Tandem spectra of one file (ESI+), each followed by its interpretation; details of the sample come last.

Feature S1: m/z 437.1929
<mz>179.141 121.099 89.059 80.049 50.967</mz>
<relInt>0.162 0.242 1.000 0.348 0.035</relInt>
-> Best ion formula, uncertain: C24H30NaO6+. A better scan would help confirm this. (p = 0.89). Eluted at 11.5 min.

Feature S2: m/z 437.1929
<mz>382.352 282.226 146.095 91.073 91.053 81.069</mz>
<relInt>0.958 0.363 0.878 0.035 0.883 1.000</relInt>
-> Best ion formula, uncertain: C24H30NaO6+. A better scan would help confirm this. Much of the strong signal is not assigned to this ion. Eluted at 11.5 min.

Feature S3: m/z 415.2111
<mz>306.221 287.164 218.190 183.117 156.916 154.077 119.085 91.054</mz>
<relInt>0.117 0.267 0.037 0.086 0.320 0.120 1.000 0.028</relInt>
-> Peaks explained: 287.164 C18H23O3+, 183.117 C14H15+, 119.085 C9H11+. Best ion formula, uncertain: C24H31O6+. (p = 0.78). Eluted at 11.5 min.
Possible structures (probability): Schizandrin, COc1cc2c(c(OC)c1OC)-c1c(cc(OC)c(OC)c1OC)CC(C)(O)C(C)C2 as [M+H-H2O]+ (0.30) | Dimethyldibenzylidene sorbitol, Cc1ccc(C2OC3COC(c4ccc(C)c(C)c4)OC3C(C(O)CO)O2)cc1C as [M+H]+ (0.05) | CCc1ccc(C2OC3COC(c4ccc(CC)cc4)OC3C(C(O)CO)O2)cc1 as [M+H]+ (0.05) | not listed (0.60)

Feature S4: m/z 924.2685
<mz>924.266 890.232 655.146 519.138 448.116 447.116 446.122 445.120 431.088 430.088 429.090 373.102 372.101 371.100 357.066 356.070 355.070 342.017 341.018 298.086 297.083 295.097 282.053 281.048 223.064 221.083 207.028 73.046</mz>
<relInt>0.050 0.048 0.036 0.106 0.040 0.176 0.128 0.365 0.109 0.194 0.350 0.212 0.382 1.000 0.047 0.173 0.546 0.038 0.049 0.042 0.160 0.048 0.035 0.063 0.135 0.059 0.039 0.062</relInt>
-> Likely siloxane background ion. A better scan would help confirm this. (p = 0.93). Eluted at 11.5 min.

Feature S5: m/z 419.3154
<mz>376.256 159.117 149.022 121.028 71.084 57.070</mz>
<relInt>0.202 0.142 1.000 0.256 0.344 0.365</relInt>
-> Ion formula C26H43O4+; adduct and structure open. A better scan would help confirm this. Eluted at 11.5 min.

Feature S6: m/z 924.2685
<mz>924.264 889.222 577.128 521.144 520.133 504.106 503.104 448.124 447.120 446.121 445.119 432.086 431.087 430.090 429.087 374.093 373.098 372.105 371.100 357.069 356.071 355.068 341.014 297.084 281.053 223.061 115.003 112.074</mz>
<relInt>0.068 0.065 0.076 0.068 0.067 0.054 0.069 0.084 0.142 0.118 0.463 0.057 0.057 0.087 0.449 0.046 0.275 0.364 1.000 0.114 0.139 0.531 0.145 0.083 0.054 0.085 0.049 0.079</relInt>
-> Likely siloxane background ion. A better scan would help confirm this. (p = 0.93). Eluted at 11.5 min.

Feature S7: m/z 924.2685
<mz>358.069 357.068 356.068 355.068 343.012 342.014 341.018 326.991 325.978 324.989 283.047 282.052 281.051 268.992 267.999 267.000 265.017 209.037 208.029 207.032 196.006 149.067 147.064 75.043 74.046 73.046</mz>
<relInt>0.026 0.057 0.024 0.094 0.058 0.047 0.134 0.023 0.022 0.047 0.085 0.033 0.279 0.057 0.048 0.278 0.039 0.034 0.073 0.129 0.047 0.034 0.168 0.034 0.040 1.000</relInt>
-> Likely siloxane background ion. (p = 0.95). Eluted at 11.5 min.

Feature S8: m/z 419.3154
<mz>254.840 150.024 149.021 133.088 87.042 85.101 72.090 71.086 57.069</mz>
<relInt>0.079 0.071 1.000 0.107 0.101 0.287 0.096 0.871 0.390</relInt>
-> Ion formula C26H43O4+; adduct and structure open. Class: Benzene and substituted derivatives. A better scan would help confirm this. (p = 0.93). Eluted at 11.5 min.
Possible structures for C26H42O4 [M+H]+ (probability): 2-octadecoxycarbonylbenzoic acid, CCCCCCCCCCCCCCCCCCOC(=O)c1ccccc1C(=O)O (0.08) | Diisononyl phthalate, CC(C)CCCCCCOC(=O)c1ccccc1C(=O)OCCCCCCC(C)C (0.05) | Octyl decyl phthalate, CCCCCCCCCCOC(=O)c1ccccc1C(=O)OCCCCCCCC (0.04) | Dinonyl phthalate, CCCCCCCCCOC(=O)c1ccccc1C(=O)OCCCCCCCCC (0.03) | not listed (0.80)

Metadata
Source: Tunicata
Instrument: 6545 Q-TOF LC/MS
Study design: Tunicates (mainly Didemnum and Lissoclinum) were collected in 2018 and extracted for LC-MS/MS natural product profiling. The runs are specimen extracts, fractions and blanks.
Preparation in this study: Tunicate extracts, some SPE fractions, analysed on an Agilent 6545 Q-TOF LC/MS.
Material: tunicate
Method: Agilent 6545 Q-TOF LC/MS
Study: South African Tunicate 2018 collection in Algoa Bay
